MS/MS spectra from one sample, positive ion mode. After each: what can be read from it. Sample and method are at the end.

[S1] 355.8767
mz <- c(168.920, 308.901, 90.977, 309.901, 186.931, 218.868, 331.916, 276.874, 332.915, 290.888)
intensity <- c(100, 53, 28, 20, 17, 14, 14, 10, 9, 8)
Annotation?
Reads as inorganic or metal-containing ion. Estimated probability 0.80. tR 8.4 min.

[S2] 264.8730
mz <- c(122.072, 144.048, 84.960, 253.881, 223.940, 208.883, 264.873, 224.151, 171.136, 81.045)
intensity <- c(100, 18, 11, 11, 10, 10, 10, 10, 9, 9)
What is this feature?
No annotation. tR 8.5 min.

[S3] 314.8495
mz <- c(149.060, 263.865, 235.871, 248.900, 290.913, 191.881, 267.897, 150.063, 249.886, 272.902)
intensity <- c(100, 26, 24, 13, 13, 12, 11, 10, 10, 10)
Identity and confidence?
Reads as inorganic or metal-containing ion. Estimated probability 0.80. tR 8.6 min.
